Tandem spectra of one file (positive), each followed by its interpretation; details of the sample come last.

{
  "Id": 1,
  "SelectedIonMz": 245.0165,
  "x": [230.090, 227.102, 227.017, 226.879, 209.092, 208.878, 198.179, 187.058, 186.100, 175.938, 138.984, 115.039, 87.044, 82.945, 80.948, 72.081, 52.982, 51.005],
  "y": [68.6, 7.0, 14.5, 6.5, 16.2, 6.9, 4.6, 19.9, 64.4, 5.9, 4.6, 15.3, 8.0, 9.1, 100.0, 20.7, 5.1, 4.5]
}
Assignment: Formula: undetermined. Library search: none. Retention 181 s.

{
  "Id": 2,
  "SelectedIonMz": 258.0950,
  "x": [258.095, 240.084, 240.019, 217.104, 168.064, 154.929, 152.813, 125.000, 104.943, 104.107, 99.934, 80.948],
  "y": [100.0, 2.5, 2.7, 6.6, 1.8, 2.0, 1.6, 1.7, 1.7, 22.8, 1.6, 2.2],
  "label": ["C9H17NNaO6+ precursor", "C9H15NNaO5+ (H2O lost)", "", "", "", "", "", "", "", "C5H14NO+", "", ""]
}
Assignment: Ion formula probably C9H17NNaO6+. This ion alone may not settle the call. Retention 182 s.

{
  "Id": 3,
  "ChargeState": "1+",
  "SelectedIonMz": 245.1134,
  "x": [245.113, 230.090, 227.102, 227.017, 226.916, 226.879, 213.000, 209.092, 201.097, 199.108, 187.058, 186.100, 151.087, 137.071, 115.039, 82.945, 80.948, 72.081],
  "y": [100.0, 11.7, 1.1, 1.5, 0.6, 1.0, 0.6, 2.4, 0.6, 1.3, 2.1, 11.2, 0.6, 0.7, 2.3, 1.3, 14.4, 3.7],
  "label": ["C10H17N2O5+ precursor", "C9H14N2O5+•", "C10H15N2O4+ (H2O lost)", "", "", "", "", "C10H13N2O3+ (2 H2O lost)", "", "C9H15N2O3+ (CH2O2 lost)", "", "", "C8H11N2O+ (C2H6O4 lost)", "C7H9N2O+", "C5H7O3+", "", "", "C4H10N+"]
}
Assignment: Ion formula C10H17N2O5+; adduct and structure open. Likely class: Carboxylic acids and derivatives. Retention 183 s.

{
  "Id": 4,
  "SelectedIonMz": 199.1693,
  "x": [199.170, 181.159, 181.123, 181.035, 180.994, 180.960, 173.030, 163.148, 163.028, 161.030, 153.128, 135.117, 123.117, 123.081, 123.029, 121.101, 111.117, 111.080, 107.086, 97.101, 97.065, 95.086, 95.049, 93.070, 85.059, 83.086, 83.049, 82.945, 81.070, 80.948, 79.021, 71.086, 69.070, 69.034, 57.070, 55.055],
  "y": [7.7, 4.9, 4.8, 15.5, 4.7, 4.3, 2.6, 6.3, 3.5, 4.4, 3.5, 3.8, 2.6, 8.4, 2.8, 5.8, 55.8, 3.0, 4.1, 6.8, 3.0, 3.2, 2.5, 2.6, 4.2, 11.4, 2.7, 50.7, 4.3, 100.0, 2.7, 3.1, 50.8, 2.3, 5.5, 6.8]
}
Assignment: Ion formula C12H23O2+; adduct and structure open. Retention 183 s.

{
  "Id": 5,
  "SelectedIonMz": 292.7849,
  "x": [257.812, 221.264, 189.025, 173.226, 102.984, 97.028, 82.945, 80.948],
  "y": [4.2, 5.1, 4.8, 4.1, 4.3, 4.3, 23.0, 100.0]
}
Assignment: Likely inorganic or metal-containing ion. Retention 183 s.

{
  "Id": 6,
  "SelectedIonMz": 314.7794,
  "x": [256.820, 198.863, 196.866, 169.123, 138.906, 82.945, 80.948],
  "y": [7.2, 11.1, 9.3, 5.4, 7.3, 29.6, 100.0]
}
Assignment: Likely inorganic or metal-containing ion. Retention 183 s.

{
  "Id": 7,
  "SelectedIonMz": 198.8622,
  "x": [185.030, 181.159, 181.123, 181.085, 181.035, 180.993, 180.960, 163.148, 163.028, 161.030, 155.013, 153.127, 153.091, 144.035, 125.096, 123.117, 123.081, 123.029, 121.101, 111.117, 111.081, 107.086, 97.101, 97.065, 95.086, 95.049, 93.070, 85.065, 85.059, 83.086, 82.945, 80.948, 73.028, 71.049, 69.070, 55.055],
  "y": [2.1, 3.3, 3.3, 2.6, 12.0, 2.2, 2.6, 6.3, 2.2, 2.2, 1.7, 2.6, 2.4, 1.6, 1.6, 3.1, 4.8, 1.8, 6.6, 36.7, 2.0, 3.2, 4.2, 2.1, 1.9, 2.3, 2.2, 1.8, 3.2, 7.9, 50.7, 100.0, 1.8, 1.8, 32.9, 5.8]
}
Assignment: Formula: undetermined. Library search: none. Retention 184 s.

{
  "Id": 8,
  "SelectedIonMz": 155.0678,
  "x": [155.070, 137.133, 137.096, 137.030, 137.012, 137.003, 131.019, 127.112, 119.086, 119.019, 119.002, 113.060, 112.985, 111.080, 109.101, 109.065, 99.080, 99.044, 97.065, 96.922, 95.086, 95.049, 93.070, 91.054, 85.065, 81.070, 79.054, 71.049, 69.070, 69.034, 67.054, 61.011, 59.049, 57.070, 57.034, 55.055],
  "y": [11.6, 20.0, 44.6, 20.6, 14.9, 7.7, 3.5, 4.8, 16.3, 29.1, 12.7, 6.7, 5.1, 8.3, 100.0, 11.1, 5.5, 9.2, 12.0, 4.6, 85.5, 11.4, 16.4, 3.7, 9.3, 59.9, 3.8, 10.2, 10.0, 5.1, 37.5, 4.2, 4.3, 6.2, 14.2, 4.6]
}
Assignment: Ion formula probably C6H12NaO3+. Much of the strong signal is not assigned to this ion. Retention 185 s.

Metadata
Listed for the study as a whole: Synechococcus, environmental samples
MS platform: Q Exactive HF
Preparation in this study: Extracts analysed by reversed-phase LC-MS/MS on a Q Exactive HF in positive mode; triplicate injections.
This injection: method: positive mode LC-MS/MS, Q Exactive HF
Project: DOM Interlab-LCMS 2021 - Lab24
Repository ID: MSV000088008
